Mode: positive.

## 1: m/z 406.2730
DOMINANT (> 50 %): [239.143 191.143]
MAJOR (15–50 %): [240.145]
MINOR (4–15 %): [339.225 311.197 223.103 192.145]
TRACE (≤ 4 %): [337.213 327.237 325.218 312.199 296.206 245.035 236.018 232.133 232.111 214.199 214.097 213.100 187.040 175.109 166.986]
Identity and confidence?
Best ion formula, uncertain: C27H36NO2+. A better scan would help confirm this. It comes off at 7.4 min.
Annotated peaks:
191.143: C13H19O+
239.143: C17H19O+ (C10H17NO lost)

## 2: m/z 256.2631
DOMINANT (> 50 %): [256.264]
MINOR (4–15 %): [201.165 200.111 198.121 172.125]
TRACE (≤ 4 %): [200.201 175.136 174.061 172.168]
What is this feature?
Best ion formula, uncertain: C16H34NO+. It comes off at 7.8 min.

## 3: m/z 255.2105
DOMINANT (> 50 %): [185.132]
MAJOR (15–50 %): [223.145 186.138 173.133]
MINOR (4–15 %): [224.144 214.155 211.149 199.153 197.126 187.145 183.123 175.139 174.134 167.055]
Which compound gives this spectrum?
Best ion formula, uncertain: C19H27+. May be an in-source fragment. It comes off at 7.2 min.
Annotated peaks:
173.133: C13H17+ (C6H10 lost)
185.132: C14H17+ (C5H10 lost)
211.149: C16H19+ (C3H8 lost)

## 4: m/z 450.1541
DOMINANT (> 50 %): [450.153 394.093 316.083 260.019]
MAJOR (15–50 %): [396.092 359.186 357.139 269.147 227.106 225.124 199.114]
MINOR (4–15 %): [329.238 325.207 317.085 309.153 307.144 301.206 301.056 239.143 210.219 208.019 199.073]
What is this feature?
Best ion formula, uncertain: C26H28NO2S2+. A better scan would help confirm this. It comes off at 7.6 min.
Annotated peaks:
199.114: C11H19OS+
227.106: C15H15O2+
239.143: C17H19O+
260.019: C13H10NOS2+ (C13H18O lost)
301.056: C19H11NOS+•
316.083: C17H18NOS2+ (C9H10O lost)
359.186: C24H25NO2+•
394.093: C22H20NO2S2+ (C4H8 lost)
450.153: C26H28NO2S2+ (precursor)

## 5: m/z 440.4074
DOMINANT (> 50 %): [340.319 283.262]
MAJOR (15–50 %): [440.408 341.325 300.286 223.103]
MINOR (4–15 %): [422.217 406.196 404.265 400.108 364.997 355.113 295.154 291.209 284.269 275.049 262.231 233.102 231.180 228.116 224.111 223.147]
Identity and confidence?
Best ion formula, uncertain: C27H54NO3+. A better scan would help confirm this. It comes off at 7.4 min.

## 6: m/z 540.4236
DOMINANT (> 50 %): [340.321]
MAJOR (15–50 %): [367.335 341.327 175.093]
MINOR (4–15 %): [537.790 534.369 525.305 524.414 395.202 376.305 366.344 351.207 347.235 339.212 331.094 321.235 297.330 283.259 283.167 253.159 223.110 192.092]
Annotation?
Best ion formula, uncertain: C31H58NO6+. A better scan would help confirm this. It comes off at 7.6 min.

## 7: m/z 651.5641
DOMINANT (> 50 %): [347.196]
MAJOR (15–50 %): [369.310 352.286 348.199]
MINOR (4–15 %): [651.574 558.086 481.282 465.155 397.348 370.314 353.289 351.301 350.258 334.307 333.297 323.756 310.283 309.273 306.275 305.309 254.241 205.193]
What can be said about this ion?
Best ion formula, uncertain: C39H75N2O5+. A better scan would help confirm this. It comes off at 7.6 min.

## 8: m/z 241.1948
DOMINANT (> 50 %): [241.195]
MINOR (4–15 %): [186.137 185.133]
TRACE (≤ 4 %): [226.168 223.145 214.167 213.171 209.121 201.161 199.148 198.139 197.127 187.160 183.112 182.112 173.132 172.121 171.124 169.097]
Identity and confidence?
Best ion formula, uncertain: C18H25+. A better scan would help confirm this. It comes off at 7.2 min.
Annotated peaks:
173.132: C13H17+ (C5H8 lost)
185.133: C14H17+ (C4H8 lost)
199.148: C15H19+ (C3H6 lost)
241.195: C18H25+ (precursor)

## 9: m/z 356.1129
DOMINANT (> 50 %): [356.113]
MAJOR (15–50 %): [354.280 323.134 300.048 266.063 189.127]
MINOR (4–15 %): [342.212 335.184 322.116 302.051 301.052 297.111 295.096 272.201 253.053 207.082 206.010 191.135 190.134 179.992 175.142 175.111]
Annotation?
Best ion formula, uncertain: C20H22NOS2+. A better scan would help confirm this. It comes off at 7.7 min.

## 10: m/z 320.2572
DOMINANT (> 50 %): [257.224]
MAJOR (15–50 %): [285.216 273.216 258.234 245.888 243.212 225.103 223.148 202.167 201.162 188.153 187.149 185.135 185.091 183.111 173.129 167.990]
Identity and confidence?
Best ion formula, uncertain: C20H34NO2+. Some main peaks are unassigned, so the spectrum may be mixed. It comes off at 7.5 min.

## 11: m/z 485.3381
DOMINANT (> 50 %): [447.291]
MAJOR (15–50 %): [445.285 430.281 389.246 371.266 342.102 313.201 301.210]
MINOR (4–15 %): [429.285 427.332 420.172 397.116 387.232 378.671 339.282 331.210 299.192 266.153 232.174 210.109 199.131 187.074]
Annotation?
Best ion formula, uncertain: C29H45N2O4+. A better scan would help confirm this. Some main peaks are unassigned, so the spectrum may be mixed. It comes off at 7.5 min.

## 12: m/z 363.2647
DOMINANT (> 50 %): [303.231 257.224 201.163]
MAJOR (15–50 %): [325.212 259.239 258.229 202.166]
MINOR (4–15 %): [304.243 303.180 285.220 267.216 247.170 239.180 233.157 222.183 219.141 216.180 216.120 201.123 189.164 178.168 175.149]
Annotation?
Best ion formula, uncertain: C21H35N2O3+. A better scan would help confirm this. It comes off at 7.8 min.

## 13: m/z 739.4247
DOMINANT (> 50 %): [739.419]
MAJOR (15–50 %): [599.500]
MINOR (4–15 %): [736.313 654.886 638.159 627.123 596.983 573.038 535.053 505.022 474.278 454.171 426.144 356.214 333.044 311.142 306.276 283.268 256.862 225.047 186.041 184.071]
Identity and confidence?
Best ion formula, uncertain: C37H64NaO13+. This ion alone may not settle the call. It comes off at 7.3 min.

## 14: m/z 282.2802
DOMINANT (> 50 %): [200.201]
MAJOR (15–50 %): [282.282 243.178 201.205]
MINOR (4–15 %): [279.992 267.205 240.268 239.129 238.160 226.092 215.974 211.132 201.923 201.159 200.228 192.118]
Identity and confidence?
Best ion formula, uncertain: C18H36NO+. A better scan would help confirm this. Some main peaks are unassigned, so the spectrum may be mixed. It comes off at 7.8 min.

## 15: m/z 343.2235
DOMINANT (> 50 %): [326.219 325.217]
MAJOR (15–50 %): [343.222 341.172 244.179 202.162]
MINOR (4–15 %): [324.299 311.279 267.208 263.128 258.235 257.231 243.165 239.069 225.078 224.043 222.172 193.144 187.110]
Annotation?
Best ion formula, uncertain: C20H32NaO3+. It comes off at 7.8 min.

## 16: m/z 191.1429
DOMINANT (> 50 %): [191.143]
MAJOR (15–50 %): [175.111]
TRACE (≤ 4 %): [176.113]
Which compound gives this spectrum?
C13H19O+; most likely C13H18O as [M+H]+. No structure assigned. It comes off at 7.4 min.
Annotated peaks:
175.111: C12H15O+ (CH4 lost)
191.143: C13H19O+ (precursor)

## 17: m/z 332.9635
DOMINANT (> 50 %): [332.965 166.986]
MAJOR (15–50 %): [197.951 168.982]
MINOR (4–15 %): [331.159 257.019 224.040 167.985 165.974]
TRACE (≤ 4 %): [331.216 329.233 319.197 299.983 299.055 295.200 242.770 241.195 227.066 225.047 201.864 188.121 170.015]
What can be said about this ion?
Likely inorganic or metal-containing ion. It comes off at 7.3 min.

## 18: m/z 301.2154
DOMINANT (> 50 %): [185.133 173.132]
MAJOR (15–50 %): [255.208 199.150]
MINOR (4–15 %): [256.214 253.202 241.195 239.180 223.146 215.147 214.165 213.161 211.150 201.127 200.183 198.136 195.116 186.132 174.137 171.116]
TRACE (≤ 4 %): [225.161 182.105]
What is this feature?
The ion is C20H29O2+. A better scan would help confirm this. It comes off at 7.2 min.
Chance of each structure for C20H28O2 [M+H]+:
0.09 dehydroabietic acid, CC(C)c1ccc2c(c1)CCC1C(C)(C(=O)O)CCCC21C
0.05 CC(C)c1ccc2c(c1)CCC1C(C)(OC=O)CCCC21C
0.03 C=C1CC2C1CC=C1C2CCC2C(C)(C(=O)O)CCCC12C
0.83 none of these
Annotated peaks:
171.116: C13H15+ (C7H14O2 lost)
173.132: C13H17+ (C7H12O2 lost)
185.133: C14H17+ (C6H12O2 lost)
201.127: C14H17O+ (C6H12O lost)
239.180: C18H23+ (C2H6O2 lost)
241.195: C18H25+ (C2H4O2 lost)

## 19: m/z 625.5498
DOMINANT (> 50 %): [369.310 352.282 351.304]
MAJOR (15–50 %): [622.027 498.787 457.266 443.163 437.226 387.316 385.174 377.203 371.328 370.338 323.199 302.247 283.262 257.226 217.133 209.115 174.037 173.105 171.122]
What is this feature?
Best ion formula, uncertain: C37H73N2O5+. It comes off at 7.4 min.

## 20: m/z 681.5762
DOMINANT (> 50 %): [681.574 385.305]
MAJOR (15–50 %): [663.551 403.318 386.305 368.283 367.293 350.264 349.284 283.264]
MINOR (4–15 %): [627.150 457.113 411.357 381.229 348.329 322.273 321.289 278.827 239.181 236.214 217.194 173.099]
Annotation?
Best ion formula, uncertain: C40H77N2O6+. A better scan would help confirm this. It comes off at 7.4 min.
Chance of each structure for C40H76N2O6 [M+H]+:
0.14 CCCCCCCCCCCCCC(CC(=O)NC(CCCN)C(=O)O)OC(=O)C(O)CCCCCCCCC1CC1CCCCCC
0.03 CCCCCCCCCCCCCC(CC(=O)NC(CCCN)C(=O)O)OC(=O)CC(O)CCCCCCCC1CC1CCCCCC
0.83 none of these
Annotated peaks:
283.264: C18H35O2+
321.289: C20H37N2O+
322.273: C20H36NO2+
349.284: C21H37N2O2+
368.283: C24H36N2O+•
385.305: C21H41N2O4+
403.318: C21H43N2O5+
411.357: C24H47N2O3+
681.574: C40H77N2O6+ (precursor)

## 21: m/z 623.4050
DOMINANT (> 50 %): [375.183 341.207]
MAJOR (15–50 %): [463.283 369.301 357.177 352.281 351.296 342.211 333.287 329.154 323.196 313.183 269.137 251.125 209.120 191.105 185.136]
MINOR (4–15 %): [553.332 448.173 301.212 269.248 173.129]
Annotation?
Best ion formula, uncertain: C40H56NaO4+. A better scan would help confirm this. It comes off at 7.2 min.

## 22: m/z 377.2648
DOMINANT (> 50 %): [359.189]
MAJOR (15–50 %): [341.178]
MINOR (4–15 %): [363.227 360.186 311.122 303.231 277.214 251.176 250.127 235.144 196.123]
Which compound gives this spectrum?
Best ion formula, uncertain: C21H38NaO4+. This ion alone may not settle the call. Some main peaks are unassigned, so the spectrum may be mixed. It comes off at 7.7 min.

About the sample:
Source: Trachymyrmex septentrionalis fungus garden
Acquired on: maXis
Material: fungus garden
Extract: dichloromethane/methanol
Method: C18 reversed phase, ESI, maXis Q-TOF
Dataset: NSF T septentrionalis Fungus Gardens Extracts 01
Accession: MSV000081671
